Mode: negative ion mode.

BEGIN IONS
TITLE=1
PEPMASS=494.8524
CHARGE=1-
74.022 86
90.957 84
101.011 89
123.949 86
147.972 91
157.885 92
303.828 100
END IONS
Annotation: Reads as inorganic or metal-containing ion. The spectrum may be mixed. It comes off at 526 s. Energy setting: 30.

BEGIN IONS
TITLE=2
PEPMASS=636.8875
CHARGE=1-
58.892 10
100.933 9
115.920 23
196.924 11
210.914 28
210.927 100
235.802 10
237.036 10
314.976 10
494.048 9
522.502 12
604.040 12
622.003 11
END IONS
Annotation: Reads as inorganic or metal-containing ion. It comes off at 530 s. Energy setting: 30.

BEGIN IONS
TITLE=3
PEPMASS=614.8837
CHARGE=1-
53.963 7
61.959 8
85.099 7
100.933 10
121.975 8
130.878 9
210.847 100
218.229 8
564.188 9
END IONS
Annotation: Reads as inorganic or metal-containing ion. It comes off at 537 s. Energy setting: 30.

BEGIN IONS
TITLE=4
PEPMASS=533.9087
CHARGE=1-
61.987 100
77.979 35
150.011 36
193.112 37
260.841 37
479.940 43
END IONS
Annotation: Reads as inorganic or metal-containing ion. It comes off at 519 s. Energy setting: 30.

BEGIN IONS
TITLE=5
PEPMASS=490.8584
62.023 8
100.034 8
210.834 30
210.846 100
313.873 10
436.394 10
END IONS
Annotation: Reads as inorganic or metal-containing ion. It comes off at 520 s. Energy setting: 30.

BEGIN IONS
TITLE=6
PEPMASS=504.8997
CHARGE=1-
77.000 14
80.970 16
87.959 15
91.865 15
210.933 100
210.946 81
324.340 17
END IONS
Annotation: Reads as inorganic or metal-containing ion. It comes off at 523 s. Energy setting: 30.

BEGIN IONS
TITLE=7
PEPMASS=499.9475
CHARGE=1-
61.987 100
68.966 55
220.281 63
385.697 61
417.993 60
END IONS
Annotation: Reads as inorganic or metal-containing ion. It comes off at 549 s. Energy setting: 30.

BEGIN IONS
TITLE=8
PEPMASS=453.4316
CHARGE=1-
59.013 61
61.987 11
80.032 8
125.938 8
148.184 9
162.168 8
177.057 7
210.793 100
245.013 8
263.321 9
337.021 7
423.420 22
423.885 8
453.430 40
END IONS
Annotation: Ion formula probably C29H57O3-. It comes off at 549 s. Energy setting: 30.

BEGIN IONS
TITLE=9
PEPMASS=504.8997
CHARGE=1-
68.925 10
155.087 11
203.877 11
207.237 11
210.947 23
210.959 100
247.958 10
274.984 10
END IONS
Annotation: Reads as inorganic or metal-containing ion. It comes off at 544 s. Energy setting: 30.

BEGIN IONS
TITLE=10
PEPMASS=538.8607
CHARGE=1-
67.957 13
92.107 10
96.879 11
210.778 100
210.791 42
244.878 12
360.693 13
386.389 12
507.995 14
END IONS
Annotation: Reads as inorganic or metal-containing ion. It comes off at 548 s. Energy setting: 30.

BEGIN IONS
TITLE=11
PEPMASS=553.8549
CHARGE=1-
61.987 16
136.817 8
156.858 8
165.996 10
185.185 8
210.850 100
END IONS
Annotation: Reads as inorganic or metal-containing ion. It comes off at 548 s. Energy setting: 30.

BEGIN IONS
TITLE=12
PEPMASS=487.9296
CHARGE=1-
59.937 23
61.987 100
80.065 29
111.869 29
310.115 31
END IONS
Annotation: Reads as inorganic or metal-containing ion. It comes off at 520 s. Energy setting: 30.

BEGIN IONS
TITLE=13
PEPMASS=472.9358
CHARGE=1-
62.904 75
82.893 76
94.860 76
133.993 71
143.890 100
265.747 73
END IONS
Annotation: Reads as inorganic or metal-containing ion. It comes off at 524 s. Energy setting: 30.

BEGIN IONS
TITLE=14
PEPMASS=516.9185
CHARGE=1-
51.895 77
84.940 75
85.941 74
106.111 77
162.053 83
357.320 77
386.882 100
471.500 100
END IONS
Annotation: Reads as inorganic or metal-containing ion. It comes off at 525 s. Energy setting: 30.

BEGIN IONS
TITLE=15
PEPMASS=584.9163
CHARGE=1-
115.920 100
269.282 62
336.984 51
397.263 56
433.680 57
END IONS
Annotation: Reads as inorganic or metal-containing ion. It comes off at 521 s. Energy setting: 30.

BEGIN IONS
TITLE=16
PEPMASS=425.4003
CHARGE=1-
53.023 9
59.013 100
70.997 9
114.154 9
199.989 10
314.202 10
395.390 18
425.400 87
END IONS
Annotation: Ion formula probably C27H53O3-. It comes off at 544 s. Energy setting: 30.

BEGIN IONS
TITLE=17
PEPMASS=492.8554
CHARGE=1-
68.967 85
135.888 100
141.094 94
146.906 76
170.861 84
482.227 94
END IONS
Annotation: Reads as inorganic or metal-containing ion. It comes off at 528 s. Energy setting: 30.

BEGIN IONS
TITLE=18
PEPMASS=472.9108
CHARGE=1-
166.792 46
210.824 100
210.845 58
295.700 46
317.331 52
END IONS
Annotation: Reads as inorganic or metal-containing ion. The spectrum may be mixed. It comes off at 520 s. Energy setting: 30.

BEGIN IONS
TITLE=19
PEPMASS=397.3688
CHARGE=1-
59.013 100 C2H3O2-
68.967 7
137.023 6
138.172 6
149.923 7
236.747 6
242.940 7
367.358 9 C24H47O2- (CH2O lost)
397.368 41 C25H49O3- precursor
END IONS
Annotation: Ion formula C25H49O3-; adduct and structure open. This scan alone may not settle the call. It comes off at 519 s. Energy setting: 30.

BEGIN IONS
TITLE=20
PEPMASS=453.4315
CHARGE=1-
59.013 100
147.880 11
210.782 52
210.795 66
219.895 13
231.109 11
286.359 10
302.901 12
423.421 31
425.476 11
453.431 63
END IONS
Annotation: Ion formula probably C29H57O3-. It comes off at 518 s. Energy setting: 30.

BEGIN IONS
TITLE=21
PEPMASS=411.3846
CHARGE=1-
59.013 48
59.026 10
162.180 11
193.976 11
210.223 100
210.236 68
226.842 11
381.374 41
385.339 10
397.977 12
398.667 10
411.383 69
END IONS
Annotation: Ion formula probably C26H51O3-. It comes off at 547 s. Energy setting: 30.

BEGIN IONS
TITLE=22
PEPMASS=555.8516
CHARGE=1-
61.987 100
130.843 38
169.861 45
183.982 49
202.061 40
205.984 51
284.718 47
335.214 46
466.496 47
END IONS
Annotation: Reads as inorganic or metal-containing ion. It comes off at 532 s. Energy setting: 30.

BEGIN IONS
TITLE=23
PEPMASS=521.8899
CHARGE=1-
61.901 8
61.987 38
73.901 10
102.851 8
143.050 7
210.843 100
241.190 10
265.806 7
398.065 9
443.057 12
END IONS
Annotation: Reads as inorganic or metal-containing ion. It comes off at 524 s. Energy setting: 30.

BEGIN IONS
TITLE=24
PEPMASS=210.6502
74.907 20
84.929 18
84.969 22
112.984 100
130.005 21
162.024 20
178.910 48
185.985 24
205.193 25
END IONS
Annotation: Reads as inorganic or metal-containing ion. The spectrum may be mixed. It comes off at 523 s. Energy setting: 30.

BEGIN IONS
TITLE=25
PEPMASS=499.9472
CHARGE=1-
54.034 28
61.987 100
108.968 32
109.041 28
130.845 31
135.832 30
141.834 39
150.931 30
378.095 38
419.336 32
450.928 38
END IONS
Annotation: Reads as inorganic or metal-containing ion. It comes off at 527 s. Energy setting: 30.

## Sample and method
Acquired on: Thermo Q Exactive HF-X Orbitrap
Study design: Lipidomics of plasma lipoprotein fractions separated by size exclusion chromatography from transgenic mice carrying human PNPLA3 I148M or wild-type PNPLA3. The aim is to compare triglyceride abundance across VLDL fractions to assess VLDL secretion differences.
Preparation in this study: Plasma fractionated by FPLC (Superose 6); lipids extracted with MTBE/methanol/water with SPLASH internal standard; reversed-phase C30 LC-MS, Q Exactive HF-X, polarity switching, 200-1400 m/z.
Method: reversed phase C30, polarity switching
Run type: pooled QC
This injection: sample source: Plasma VLDL Fraction; material: Blood (plasma)
Project: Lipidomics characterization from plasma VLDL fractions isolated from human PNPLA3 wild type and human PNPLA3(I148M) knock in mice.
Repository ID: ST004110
